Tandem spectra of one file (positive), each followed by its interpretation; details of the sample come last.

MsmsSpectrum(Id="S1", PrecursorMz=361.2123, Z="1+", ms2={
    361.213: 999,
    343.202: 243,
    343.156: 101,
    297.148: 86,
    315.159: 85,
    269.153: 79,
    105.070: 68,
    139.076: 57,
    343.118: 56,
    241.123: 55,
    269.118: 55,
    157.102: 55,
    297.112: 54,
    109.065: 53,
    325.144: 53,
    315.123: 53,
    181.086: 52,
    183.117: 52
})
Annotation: Fragments with one fitting formula: 139.076 C8H11O2+, 109.065 C7H9O+, 105.070 C8H9+. No confident formula. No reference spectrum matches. tR 5.2 min.

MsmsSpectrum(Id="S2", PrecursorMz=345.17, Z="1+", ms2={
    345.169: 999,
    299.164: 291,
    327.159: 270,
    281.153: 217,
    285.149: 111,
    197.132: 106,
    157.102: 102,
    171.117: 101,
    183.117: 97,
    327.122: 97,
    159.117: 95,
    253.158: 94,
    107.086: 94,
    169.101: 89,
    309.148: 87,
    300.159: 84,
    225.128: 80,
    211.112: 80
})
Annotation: Fragments with one fitting formula: 169.101 C13H13+, 159.117 C12H15+, 107.086 C8H11+. No confident formula. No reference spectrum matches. tR 6.4 min.

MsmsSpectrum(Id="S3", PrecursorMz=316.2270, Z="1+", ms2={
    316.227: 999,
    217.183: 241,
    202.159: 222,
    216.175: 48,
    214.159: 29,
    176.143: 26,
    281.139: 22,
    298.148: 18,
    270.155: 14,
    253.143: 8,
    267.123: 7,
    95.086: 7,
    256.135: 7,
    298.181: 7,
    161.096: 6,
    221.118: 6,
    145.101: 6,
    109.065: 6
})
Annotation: No confident formula. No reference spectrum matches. tR 6.7 min.

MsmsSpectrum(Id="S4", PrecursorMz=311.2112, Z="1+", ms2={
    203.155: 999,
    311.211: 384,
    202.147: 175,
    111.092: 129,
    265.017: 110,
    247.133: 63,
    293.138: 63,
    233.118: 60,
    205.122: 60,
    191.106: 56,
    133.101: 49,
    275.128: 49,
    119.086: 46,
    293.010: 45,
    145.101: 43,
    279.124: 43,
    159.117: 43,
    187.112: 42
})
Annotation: Fragments with one fitting formula: 111.092 C6H11N2+. No confident formula. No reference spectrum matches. tR 7.2 min.

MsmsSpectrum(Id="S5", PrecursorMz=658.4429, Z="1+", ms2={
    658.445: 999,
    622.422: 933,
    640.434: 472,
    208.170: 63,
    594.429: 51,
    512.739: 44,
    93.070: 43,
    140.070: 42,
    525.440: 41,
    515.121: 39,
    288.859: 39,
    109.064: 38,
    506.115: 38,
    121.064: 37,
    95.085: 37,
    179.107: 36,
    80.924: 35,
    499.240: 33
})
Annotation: No confident formula. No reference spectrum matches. tR 7.4 min.

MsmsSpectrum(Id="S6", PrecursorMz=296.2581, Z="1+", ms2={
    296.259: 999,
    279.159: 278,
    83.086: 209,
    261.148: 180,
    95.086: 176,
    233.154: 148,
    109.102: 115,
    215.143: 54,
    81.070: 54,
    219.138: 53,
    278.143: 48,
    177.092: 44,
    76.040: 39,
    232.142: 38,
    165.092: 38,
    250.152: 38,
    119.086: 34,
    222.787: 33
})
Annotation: Fragments with one fitting formula: 109.102 C8H13+, 95.086 C7H11+, 83.086 C6H11+, 81.070 C6H9+, 76.040 C2H6NO2+. No confident formula. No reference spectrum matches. tR 7.8 min.

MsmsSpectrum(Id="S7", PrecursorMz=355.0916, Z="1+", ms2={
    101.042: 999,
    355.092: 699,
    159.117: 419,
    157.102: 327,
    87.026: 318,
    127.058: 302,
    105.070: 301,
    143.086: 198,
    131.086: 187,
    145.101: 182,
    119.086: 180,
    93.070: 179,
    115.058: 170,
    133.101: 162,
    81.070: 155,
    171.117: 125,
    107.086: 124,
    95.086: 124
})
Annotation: Fragments with one fitting formula: 143.086 C11H11+, 133.101 C10H13+, 131.086 C10H11+, 119.086 C9H11+, 107.086 C8H11+, 105.070 C8H9+, 95.086 C7H11+, 93.070 C7H9+, 81.070 C6H9+. No confident formula. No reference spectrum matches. tR 7.9 min.

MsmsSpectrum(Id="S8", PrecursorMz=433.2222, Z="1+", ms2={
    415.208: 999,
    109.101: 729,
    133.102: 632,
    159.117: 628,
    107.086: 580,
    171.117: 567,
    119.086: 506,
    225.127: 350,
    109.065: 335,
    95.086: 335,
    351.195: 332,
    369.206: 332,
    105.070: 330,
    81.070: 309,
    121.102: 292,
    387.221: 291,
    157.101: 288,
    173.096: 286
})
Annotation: Fragments with one fitting formula: 159.117 C12H15+, 133.102 C10H13+, 121.102 C9H13+, 119.086 C9H11+, 109.101 C8H13+, 109.065 C7H9O+, 107.086 C8H11+, 105.070 C8H9+, 95.086 C7H11+, 81.070 C6H9+. No confident formula. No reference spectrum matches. tR 8.3 min.

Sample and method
Source given for the study: environmental samples
Instrument: Q Exactive
Run details: material: seawater dissolved organic matter; latitude and longitude as deposited: 34.85 N, 121.49 W; method: C18 reverse phase, positive ESI, Q Exactive; extract: PPL solid-phase extraction, methanol elution
Title: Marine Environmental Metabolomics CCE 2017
